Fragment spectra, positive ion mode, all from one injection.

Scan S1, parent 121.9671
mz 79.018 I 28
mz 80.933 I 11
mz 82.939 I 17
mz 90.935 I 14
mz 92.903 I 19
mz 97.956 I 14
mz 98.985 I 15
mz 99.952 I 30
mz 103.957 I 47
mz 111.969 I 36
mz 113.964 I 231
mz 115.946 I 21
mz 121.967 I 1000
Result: Likely inorganic or metal-containing ion. Retention time: 594 s.

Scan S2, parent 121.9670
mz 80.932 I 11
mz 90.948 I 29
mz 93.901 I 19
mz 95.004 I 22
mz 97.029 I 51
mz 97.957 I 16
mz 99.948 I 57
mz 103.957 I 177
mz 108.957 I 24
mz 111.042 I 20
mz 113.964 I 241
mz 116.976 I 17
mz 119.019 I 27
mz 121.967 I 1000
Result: Likely inorganic or metal-containing ion. This scan alone may not settle the call. Retention time: 596 s.

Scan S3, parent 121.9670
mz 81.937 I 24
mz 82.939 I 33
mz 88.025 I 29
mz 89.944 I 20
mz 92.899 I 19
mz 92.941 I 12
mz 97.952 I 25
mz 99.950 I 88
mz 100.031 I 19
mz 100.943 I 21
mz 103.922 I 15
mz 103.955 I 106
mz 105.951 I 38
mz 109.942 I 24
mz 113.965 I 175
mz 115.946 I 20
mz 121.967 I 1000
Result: Likely inorganic or metal-containing ion. Retention time: 595 s.

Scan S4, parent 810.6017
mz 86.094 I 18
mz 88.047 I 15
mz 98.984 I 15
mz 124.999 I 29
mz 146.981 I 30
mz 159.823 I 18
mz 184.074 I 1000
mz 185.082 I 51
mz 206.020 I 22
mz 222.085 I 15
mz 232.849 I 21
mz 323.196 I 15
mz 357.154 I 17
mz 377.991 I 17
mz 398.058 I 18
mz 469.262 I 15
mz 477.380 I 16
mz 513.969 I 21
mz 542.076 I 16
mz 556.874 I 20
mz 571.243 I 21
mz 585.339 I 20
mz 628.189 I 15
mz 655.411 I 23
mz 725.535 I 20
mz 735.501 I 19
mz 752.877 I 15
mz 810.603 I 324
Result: C46H85NO8P+; most likely C46H84NO8P as [M+H]+. No structure assigned. Class: Glycerophospholipids. Retention time: 594 s.
Annotated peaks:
  810.603 = precursor
  185.082 = C9H13O4+
  184.074 = C5H15NO4P+

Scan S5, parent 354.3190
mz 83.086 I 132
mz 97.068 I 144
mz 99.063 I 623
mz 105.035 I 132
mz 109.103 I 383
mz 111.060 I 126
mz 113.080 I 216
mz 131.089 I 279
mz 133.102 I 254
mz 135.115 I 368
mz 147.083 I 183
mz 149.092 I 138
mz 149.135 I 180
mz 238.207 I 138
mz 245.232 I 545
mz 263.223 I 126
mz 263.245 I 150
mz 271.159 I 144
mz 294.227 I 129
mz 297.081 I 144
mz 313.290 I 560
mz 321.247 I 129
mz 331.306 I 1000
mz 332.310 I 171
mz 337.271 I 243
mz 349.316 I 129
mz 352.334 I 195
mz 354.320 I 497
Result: Not annotated. Retention time: 591 s.

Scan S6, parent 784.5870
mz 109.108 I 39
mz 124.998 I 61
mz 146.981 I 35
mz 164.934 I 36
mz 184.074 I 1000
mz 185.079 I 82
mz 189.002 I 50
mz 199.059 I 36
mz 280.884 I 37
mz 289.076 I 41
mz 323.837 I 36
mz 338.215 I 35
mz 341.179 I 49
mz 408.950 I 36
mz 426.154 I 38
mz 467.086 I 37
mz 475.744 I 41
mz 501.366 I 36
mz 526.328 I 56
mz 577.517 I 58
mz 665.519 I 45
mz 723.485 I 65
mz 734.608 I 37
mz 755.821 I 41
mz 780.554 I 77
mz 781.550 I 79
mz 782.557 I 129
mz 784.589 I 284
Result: C44H83NO8P+; most likely C44H82NO8P as [M+H]+. No structure assigned. Class: Glycerophospholipids. Retention time: 592 s.
Annotated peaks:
  784.589 = precursor
  665.519 = C43H69O5+
  184.074 = C5H15NO4P+

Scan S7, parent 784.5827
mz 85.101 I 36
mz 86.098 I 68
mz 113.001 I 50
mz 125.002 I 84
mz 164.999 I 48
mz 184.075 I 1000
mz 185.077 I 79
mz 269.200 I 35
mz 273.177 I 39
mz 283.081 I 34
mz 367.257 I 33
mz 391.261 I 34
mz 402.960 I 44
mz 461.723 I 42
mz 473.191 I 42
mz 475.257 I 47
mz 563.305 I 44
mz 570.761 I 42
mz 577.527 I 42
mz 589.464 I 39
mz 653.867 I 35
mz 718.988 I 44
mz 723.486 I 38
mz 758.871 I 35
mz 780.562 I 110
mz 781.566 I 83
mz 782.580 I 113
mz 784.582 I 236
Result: C44H83NO8P+; most likely C44H82NO8P as [M+H]+. No structure assigned. Class: Glycerophospholipids. Retention time: 595 s.
Annotated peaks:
  184.075 = C5H15NO4P+
  113.001 = CH6O4P+
  86.098 = C5H12N+

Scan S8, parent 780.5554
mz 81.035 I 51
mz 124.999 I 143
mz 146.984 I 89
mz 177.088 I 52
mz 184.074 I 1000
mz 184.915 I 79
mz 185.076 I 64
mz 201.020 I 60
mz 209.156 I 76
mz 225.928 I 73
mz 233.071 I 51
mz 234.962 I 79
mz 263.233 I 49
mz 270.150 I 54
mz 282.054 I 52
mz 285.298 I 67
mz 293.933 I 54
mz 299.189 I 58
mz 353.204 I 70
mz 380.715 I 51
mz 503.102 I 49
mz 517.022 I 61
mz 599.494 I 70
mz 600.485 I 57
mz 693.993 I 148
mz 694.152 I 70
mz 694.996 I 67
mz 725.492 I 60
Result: C44H79NO8P+; most likely C44H78NO8P as [M+H]+. No structure assigned. Class: Glycerophospholipids. Retention time: 596 s.
Annotated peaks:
  282.054 = C12H13NO5P+
  270.150 = C17H20NO2+
  209.156 = C13H21O2+
  184.074 = C5H15NO4P+
  81.035 = C5H5O+

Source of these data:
Species: Mus musculus
Instrument: maXis 4G
Preparation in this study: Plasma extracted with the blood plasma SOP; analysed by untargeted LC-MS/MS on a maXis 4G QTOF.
Group: germ-free mouse
Title: Nobel twin study blood plasma
